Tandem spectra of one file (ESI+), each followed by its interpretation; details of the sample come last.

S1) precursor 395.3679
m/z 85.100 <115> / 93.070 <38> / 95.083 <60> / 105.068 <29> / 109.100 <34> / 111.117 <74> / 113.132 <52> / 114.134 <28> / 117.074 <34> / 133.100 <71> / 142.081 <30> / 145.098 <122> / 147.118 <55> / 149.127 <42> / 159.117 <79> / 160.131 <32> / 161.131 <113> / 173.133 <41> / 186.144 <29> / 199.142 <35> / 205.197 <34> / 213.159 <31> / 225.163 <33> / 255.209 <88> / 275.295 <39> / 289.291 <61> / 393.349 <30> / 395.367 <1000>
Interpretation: Tentative composition C29H47+. Observed at 412 s.

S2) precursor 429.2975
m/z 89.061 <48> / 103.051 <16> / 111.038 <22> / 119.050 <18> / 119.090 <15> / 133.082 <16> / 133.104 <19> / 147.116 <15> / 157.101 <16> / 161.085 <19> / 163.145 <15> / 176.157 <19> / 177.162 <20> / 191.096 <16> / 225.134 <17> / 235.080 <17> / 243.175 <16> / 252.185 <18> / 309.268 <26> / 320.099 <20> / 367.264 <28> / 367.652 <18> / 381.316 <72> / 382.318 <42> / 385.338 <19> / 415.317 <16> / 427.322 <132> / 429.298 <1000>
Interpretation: By mass alone: 157.101 C12H13+, 147.116 C11H15+. No formula scored well. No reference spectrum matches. Observed at 420 s.

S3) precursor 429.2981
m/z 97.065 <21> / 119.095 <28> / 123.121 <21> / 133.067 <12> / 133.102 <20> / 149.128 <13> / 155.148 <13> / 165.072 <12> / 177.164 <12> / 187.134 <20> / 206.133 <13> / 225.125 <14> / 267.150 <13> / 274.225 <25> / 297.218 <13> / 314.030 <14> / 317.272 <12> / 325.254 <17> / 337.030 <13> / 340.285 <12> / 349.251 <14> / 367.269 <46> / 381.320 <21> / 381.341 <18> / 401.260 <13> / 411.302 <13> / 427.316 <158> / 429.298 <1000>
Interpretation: By mass alone: 149.128 C6H17N2O2+, 133.102 C10H13+. No formula scored well. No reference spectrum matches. Observed at 421 s.

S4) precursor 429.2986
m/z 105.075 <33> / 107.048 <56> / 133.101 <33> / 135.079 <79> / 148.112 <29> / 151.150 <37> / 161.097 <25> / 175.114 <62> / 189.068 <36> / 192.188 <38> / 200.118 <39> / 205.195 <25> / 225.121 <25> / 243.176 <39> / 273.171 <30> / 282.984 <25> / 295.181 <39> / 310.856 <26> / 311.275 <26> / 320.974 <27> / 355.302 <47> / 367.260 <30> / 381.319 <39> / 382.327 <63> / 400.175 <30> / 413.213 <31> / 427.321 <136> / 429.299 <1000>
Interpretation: By mass alone: 148.112 C10H14N+, 133.101 C10H13+. No formula scored well. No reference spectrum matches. Observed at 422 s.

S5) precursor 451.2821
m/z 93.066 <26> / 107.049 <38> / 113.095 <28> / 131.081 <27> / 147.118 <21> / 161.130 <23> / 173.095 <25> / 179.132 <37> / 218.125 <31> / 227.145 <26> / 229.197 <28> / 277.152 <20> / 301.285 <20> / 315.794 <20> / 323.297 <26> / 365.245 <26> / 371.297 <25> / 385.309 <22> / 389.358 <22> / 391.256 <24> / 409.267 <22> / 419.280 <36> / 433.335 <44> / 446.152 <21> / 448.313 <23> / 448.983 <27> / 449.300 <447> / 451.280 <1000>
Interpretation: By mass alone: 131.081 C5H11N2O2+, 107.049 C7H7O+. No formula scored well. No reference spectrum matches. Observed at 422 s.

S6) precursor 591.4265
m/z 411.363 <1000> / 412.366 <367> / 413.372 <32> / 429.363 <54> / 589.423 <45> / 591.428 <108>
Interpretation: Tentative composition C35H59O7+. This scan alone may not settle the call. (p = 0.70). Observed at 423 s.
Annotated peaks: 411.363 C29H47O+ | 591.428 C35H59O7+ precursor
Candidates for C35H58O7 [M+H]+, with the chance of each: CCC(CCC(C)C1CCC2C3C(=O)C=C4CC(OC5OC(CO)C(O)C(O)C5O)CCC4(C)C3CCC12C)C(C)C, p=0.18 | not listed, p=0.82

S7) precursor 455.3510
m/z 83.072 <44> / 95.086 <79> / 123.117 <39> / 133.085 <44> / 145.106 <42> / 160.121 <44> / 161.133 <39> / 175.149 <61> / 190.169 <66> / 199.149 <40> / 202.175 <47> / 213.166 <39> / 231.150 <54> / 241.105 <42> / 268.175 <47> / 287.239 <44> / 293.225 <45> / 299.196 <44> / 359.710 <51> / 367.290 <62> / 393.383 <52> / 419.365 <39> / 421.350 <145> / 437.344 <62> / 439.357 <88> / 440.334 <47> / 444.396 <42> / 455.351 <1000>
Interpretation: Tentative composition C30H47O3+. Observed at 423 s.

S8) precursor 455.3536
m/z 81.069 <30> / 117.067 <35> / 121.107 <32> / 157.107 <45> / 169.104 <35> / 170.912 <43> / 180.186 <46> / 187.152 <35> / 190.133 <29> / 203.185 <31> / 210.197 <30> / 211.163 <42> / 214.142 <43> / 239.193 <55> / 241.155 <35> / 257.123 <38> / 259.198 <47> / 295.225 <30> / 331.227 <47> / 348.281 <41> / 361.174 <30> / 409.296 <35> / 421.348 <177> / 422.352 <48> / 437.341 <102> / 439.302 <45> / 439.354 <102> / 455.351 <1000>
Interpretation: Ion formula C30H47O3+; adduct and structure open. This scan alone may not settle the call. Observed at 424 s.

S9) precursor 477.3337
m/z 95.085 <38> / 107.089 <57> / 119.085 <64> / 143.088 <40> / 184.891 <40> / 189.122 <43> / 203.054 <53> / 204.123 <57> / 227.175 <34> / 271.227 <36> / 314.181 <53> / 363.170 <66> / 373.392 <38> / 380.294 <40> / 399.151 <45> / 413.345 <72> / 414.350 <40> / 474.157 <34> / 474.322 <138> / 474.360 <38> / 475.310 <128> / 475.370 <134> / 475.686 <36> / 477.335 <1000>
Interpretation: Tentative composition C30H46NaO3+. This scan alone may not settle the call. Observed at 424 s.

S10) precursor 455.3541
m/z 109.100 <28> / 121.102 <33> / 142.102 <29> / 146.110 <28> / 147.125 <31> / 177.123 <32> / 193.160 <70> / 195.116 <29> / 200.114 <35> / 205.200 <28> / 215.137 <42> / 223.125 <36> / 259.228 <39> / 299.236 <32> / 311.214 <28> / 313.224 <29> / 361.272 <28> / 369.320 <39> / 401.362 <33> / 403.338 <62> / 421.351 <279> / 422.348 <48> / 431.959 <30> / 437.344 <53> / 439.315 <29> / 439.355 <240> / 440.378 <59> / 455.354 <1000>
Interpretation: Losses from the precursor: H2O to 437.344. No formula scored well. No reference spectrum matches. Observed at 425 s.

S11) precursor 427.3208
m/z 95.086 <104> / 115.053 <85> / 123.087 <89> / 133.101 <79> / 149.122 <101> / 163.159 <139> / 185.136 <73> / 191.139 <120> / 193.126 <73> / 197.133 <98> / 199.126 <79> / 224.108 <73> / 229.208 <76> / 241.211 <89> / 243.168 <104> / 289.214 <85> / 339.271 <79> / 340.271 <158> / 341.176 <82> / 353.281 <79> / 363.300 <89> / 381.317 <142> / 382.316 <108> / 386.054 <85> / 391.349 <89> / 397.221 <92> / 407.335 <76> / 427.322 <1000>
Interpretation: Tentative composition C28H43O3+. Observed at 426 s.

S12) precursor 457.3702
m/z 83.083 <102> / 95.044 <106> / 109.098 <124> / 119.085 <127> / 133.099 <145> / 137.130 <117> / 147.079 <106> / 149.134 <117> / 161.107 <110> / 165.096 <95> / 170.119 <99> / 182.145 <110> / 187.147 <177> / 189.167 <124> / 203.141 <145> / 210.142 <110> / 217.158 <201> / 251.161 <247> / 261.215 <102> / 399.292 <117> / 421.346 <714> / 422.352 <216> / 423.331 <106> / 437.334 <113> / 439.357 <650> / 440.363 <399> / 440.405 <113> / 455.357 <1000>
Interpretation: By mass alone: 161.107 C10H13N2+, 119.085 C9H11+. No formula scored well. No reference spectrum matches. Observed at 427 s.

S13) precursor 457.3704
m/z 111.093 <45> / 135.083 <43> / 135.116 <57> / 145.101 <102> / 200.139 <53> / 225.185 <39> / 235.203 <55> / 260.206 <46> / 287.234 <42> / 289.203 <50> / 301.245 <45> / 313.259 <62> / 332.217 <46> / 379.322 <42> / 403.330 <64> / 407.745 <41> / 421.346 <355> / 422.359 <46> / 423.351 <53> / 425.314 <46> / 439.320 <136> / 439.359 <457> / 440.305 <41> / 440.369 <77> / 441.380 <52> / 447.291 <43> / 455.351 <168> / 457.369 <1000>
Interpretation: Losses from the precursor: H2O to 439.359. By mass alone: 145.101 C11H13+, 135.116 C10H15+. No formula scored well. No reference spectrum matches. Observed at 428 s.

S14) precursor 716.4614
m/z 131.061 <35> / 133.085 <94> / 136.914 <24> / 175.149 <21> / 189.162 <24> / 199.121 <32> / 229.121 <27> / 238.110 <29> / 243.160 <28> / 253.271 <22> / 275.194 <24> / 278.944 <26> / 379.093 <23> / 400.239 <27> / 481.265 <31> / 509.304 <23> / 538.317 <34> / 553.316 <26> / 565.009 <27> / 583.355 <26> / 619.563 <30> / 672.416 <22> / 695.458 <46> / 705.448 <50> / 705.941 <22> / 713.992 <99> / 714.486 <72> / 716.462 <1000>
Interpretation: Tentative composition C34H70NO12S+. This scan alone may not settle the call. Observed at 441 s.

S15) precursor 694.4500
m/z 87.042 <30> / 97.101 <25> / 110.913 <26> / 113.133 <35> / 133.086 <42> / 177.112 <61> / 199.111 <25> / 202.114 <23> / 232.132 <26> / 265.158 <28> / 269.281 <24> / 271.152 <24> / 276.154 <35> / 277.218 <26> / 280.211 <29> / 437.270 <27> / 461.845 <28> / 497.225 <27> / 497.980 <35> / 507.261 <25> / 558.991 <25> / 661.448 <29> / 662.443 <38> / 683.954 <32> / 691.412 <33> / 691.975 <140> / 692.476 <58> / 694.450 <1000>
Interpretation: By mass alone: 133.086 C6H13O3+, 113.133 C8H17+, 97.101 C7H13+. Often a marker: 133.086 (polyethylene glycol unit); isomers are possible. No formula scored well. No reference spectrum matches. Observed at 442 s.

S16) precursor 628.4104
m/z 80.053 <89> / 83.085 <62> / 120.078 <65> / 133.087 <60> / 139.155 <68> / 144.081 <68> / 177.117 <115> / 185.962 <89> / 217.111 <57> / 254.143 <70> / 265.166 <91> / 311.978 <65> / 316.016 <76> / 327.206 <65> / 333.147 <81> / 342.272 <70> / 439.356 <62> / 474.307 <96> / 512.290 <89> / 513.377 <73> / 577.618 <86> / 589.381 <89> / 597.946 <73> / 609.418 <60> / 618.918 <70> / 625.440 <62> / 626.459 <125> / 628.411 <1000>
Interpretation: Tentative composition C30H62NO10S+. This scan alone may not settle the call. Observed at 444 s.

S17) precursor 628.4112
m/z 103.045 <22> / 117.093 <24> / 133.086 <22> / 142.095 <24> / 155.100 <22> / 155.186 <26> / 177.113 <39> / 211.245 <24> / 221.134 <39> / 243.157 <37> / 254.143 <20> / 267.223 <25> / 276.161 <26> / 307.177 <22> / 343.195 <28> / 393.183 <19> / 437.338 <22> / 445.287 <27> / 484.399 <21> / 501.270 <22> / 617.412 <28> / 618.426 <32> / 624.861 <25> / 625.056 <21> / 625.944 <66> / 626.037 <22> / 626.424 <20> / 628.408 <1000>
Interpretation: Tentative composition C30H62NO10S+. This scan alone may not settle the call. Observed at 444 s.

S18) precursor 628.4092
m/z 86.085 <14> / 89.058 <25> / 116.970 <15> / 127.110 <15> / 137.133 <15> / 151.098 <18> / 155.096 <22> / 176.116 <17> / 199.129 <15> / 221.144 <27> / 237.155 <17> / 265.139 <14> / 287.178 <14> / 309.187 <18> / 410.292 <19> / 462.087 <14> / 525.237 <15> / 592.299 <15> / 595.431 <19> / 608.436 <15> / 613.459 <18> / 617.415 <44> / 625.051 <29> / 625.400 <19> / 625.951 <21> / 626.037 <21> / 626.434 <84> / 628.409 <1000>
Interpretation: Tentative composition C30H62NO10S+. This scan alone may not settle the call. Observed at 445 s.

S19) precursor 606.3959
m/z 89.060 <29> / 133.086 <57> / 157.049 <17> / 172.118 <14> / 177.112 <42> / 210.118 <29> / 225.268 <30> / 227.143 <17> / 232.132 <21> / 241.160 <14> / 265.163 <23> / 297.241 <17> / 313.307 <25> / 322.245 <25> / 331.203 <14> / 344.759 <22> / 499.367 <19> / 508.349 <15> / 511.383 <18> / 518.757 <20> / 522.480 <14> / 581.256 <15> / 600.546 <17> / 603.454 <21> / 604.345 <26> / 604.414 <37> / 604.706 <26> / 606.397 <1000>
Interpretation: By mass alone: 172.118 C6H14N5O+, 157.049 C7H9O4+, 133.086 C6H13O3+, 89.060 C4H9O2+. Often a marker: 133.086 (polyethylene glycol unit), 89.060 (polyethylene glycol unit); isomers are possible. No formula scored well. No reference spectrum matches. Observed at 446 s.
